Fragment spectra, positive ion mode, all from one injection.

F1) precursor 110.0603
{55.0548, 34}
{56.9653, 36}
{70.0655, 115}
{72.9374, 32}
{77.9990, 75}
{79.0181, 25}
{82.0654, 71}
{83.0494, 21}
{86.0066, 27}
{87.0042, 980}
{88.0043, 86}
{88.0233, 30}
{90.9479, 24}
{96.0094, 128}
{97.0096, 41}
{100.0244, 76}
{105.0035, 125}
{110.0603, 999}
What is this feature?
Tentative composition C6H8NO+. Possibly formed in the source. Some main peaks are unassigned, so the spectrum may be mixed. Eluted at 3.4 min.

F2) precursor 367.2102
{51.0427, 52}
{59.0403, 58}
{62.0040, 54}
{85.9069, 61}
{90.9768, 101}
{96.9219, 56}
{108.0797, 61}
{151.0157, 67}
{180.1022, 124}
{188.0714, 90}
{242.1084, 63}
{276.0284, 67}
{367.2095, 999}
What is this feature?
Tentative composition C18H32NaO6+. This scan alone may not settle the call. Eluted at 3.3 min.

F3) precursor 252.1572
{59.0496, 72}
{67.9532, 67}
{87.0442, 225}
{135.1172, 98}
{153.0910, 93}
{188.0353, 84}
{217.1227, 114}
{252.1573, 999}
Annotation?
Tentative composition C12H23NNaO3+. This scan alone may not settle the call. Eluted at 3.5 min.
Annotated peaks: m/z 59.0496 C3H7O+; m/z 87.0442 C4H7O2+; m/z 135.1172 C10H15+; m/z 153.0910 C9H13O2+ loss of C3H10NNaO; m/z 252.1573 precursor
Possible structures for C12H23NO3 [M+Na]+ (probability): Icaridin, CCC(C)OC(=O)N1CCCCC1CCO 0.22; other 0.78

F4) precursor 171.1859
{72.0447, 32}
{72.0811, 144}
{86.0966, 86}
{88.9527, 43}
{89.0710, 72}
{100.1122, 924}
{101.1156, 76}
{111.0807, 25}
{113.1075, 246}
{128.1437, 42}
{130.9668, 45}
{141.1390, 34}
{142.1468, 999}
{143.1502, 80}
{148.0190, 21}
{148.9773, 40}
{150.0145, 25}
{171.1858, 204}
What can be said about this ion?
Likely formula C10H22N2 ([M+H]+, ion C10H23N2+). Eluted at 3.6 min.
Annotated peaks: m/z 72.0811 C4H10N+ loss of C6H13N; m/z 86.0966 C5H12N+ loss of C5H11N; m/z 100.1122 C6H14N+ loss of C4H9N; m/z 113.1075 C6H13N2+ loss of C4H10; m/z 128.1437 C8H18N+ loss of C2H5N; m/z 171.1858 precursor
Possible structures for C10H22N2 [M+H]+ (probability): N,N,N',N'-tetraethylethene-1,2-diamine, CCN(C=CN(CC)CC)CC 0.17; other 0.83

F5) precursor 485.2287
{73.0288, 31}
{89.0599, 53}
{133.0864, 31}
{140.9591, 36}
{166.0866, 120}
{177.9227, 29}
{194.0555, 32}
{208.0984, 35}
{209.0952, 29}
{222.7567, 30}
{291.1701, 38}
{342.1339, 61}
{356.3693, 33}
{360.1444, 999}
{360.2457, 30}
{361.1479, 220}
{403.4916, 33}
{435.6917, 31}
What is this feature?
Tentative composition C25H30N6NaO3+. This scan alone may not settle the call. Eluted at 3.5 min.
Annotated peaks: m/z 166.0866 C9H12NO2+; m/z 342.1339 C18H17N5NaO+; m/z 360.1444 C18H19N5NaO2+

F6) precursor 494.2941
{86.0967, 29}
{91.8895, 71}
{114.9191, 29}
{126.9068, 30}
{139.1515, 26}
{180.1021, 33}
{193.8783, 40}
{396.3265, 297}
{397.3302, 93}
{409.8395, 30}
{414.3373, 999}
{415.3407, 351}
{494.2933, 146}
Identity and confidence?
Likely formula C27H43NO5S ([M+H]+, ion C27H44NO5S+). Eluted at 3.5 min.
Annotated peaks: m/z 396.3265 C27H42NO+ loss of H2O4S; m/z 414.3373 C27H44NO2+ loss of SO3; m/z 494.2933 precursor

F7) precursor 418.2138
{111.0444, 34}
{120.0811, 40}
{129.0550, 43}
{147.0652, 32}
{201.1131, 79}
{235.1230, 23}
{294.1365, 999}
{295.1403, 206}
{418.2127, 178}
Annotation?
Tentative composition C20H33N3NaO3S+. This ion alone may not settle the call. Eluted at 3.3 min.

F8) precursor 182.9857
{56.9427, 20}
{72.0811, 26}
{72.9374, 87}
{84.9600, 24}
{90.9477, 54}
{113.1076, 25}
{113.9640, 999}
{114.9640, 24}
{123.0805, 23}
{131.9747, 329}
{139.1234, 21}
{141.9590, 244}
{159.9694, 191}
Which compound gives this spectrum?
Reads as inorganic or metal-containing ion. Eluted at 3.6 min.

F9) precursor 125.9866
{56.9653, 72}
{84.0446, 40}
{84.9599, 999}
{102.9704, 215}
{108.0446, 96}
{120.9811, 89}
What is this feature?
Likely calcium adduct ion: CaC3H4NO2+. Eluted at 3.4 min.

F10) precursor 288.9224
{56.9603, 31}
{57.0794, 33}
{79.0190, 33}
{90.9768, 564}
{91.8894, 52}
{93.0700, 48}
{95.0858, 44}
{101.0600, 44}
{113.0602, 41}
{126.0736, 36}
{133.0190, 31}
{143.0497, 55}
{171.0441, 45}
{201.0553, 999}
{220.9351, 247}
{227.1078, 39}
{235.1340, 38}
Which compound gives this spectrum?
Reads as inorganic or metal-containing ion. This scan alone may not settle the call. Eluted at 3.5 min.

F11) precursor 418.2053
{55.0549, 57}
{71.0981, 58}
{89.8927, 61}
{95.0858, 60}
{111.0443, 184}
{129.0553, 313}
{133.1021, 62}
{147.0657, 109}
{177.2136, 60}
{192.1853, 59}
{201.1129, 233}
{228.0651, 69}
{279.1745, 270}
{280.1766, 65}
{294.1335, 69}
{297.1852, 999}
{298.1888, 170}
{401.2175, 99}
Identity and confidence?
By mass alone: 147.0657 C6H11O4+, 129.0553 C6H9O3+, 111.0443 C6H7O2+, 95.0858 C7H11+, 55.0549 C4H7+. Ranked ion formulas (unconfirmed): C23H32NO4S+ 0.33. Eluted at 3.2 min.

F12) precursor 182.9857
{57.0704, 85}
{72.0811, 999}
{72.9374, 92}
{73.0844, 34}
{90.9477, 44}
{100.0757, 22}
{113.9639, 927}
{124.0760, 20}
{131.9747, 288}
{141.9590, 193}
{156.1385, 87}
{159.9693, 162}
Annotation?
Likely iron adduct ion: FeC5H7N2O2+. Eluted at 3.2 min.

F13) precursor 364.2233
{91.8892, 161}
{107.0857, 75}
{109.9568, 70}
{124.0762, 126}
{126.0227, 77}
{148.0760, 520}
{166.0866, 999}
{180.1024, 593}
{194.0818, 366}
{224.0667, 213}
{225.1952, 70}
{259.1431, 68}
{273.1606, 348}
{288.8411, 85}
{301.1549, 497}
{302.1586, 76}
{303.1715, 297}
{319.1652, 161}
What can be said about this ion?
Neutral losses: C2H7N to 319.1652, C3H9NO2 to 273.1606. Ranked ion formulas (unconfirmed): C19H30N3O4+ 0.66. If right, neutral C19H29N3O4, [M+H]+. Assuming C19H30N3O4+: assigned ions: 319.1652 C17H23N2O4+, 303.1715 C17H23N2O3+, 301.1549 C17H21N2O3+, 273.1606 C16H21N2O2+, 224.0667 C9H10N3O4+, 194.0818 C10H12NO3+, 180.1024 C10H14NO2+, 166.0866 C9H12NO2+, 148.0760 C9H10NO+, 124.0762 C7H10NO+, 107.0857 C8H11+. Eluted at 3.2 min.

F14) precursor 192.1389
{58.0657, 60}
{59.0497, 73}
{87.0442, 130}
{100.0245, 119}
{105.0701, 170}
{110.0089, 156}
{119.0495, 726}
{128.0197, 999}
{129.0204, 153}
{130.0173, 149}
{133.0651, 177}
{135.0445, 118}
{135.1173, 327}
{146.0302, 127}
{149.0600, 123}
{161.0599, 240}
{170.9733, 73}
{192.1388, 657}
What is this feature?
Tentative composition C12H18NO+. Eluted at 3.3 min.

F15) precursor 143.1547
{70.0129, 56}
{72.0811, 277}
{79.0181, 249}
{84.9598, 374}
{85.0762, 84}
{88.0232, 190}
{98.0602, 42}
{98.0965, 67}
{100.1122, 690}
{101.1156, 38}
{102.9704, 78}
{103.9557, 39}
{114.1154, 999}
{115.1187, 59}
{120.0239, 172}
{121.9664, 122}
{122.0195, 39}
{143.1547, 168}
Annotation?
Likely formula C8H18N2 ([M+H]+, ion C8H19N2+). Eluted at 3.3 min.
Annotated peaks: m/z 72.0811 C4H10N+ loss of C4H9N; m/z 85.0762 C4H9N2+ loss of C4H10; m/z 98.0965 C6H12N+ loss of C2H7N; m/z 100.1122 C6H14N+ loss of C2H5N; m/z 143.1547 precursor

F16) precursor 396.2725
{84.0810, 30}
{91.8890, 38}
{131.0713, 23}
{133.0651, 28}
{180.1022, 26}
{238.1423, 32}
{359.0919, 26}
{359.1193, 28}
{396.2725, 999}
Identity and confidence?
Likely formula C20H39NO5 ([M+Na]+, ion C20H39NNaO5+). This ion alone may not settle the call. Eluted at 3.4 min.
Annotated peaks: m/z 84.0810 C5H10N+; m/z 131.0713 C6H11O3+; m/z 133.0651 C9H9O+; m/z 180.1022 C10H14NO2+; m/z 238.1423 C11H21NNaO3+; m/z 396.2725 precursor

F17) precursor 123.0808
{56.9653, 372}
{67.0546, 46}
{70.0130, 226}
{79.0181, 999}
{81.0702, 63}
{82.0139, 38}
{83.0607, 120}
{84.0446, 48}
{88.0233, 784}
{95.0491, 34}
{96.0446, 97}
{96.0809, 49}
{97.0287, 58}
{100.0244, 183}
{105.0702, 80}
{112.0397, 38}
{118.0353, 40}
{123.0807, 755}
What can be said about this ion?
Likely formula C8H10O ([M+H]+, ion C8H11O+). Eluted at 3.5 min.

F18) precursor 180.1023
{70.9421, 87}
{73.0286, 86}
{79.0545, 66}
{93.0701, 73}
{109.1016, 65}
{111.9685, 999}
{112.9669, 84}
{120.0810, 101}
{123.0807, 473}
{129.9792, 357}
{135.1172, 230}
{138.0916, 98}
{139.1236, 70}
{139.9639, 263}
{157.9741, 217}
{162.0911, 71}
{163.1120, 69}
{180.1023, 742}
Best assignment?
The ion is C10H14NO2+. Some main peaks are unassigned, so the spectrum may be mixed. Eluted at 3.2 min.

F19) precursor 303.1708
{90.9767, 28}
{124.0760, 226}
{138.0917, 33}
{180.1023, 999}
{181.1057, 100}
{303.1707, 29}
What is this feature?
Tentative composition C17H23N2O3+. Eluted at 3.2 min.
Annotated peaks: m/z 124.0760 C7H10NO+; m/z 180.1023 C10H14NO2+; m/z 303.1707 precursor

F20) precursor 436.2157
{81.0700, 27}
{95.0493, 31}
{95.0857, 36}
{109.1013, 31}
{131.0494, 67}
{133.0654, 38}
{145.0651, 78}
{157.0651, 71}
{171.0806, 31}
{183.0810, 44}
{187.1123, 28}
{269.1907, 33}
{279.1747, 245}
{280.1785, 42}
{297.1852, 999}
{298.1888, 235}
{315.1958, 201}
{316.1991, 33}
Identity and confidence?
Tentative composition C23H34NO5S+. Eluted at 3.2 min.
Annotated peaks: m/z 131.0494 C9H7O+; m/z 145.0651 C10H9O+; m/z 157.0651 C11H9O+; m/z 183.0810 C13H11O+; m/z 279.1747 C20H23O+; m/z 297.1852 C20H25O2+; m/z 315.1958 C20H27O3+

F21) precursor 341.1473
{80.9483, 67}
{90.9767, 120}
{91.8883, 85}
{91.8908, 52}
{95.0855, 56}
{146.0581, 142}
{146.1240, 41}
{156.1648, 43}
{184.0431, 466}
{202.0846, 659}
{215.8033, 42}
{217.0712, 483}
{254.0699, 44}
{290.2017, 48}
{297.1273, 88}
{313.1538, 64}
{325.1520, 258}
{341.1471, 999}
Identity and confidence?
Tentative composition C17H22N2NaO4+. This scan alone may not settle the call. Eluted at 3.2 min.
Annotated peaks: m/z 95.0855 C7H11+; m/z 146.0581 C7H9NNaO+; m/z 202.0846 C10H13NNaO2+; m/z 217.0712 C10H12NNaO3+•; m/z 313.1538 C16H22N2NaO3+ loss of CO; m/z 341.1471 precursor

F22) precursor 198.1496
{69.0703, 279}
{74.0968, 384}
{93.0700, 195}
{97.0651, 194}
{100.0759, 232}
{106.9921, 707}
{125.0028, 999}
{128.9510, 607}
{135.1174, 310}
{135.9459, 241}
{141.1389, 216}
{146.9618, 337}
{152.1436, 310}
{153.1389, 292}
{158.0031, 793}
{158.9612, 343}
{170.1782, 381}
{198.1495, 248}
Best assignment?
Tentative composition C11H20NO2+. This ion alone may not settle the call. Some main peaks are unassigned, so the spectrum may be mixed. Eluted at 3.2 min.

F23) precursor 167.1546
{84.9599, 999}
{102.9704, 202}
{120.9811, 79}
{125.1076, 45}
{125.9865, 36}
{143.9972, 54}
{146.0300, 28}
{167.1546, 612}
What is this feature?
Tentative composition C10H19N2+. This spectrum alone may not be enough to confirm it. Some main peaks are unassigned, so the spectrum may be mixed. Eluted at 3.5 min.

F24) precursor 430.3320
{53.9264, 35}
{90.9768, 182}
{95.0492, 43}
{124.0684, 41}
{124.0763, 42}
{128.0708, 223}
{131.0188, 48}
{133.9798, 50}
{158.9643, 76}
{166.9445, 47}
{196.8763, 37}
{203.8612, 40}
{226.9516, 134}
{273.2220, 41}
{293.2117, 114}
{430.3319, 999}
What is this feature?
Tentative composition C27H44NO3+. Eluted at 3.4 min.

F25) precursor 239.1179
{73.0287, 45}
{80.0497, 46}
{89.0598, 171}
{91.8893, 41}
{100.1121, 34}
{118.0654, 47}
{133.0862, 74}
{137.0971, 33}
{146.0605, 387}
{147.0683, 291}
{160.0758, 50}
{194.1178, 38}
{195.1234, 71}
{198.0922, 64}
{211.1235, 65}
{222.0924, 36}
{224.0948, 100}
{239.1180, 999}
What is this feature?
Likely formula C15H14N2O ([M+H]+, ion C15H15N2O+). This scan alone may not settle the call. Eluted at 3.2 min.
Annotated peaks: m/z 80.0497 C5H6N+; m/z 118.0654 C8H8N+; m/z 146.0605 C9H8NO+ loss of C6H7N; m/z 147.0683 C9H9NO+•; m/z 160.0758 C10H10NO+ loss of C5H5N; m/z 198.0922 C13H12NO+ loss of C2H3N; m/z 211.1235 C14H15N2+ loss of CO; m/z 222.0924 C15H12NO+ loss of NH3; m/z 224.0948 C14H12N2O+•; m/z 239.1180 precursor
Possible structures for C15H14N2O [M+H]+ (probability): 1-methyl-3-(pyridin-4-ylmethyl)-3H-indol-2-one, CN1C(=O)C(Cc2ccncc2)c2ccccc21 0.09; 1-methyl-3-(pyridin-3-ylmethyl)-3H-indol-2-one, CN1C(=O)C(Cc2cccnc2)c2ccccc21 0.03; other 0.88

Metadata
Source: Homo sapiens
Mass spectrometer: Q Exactive
Preparation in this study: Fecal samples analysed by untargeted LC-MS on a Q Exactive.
Study design: Untargeted LC-MS metabolomics of stool samples from people with inflammatory bowel disease. The runs include solvent blanks and pooled QC mixes alongside the fecal samples. No intervention or comparison groups are defined.
Clinical group: inflammatory bowel disease
Material: feces
Study: IBD Stool Samples Metabolomics
Tags: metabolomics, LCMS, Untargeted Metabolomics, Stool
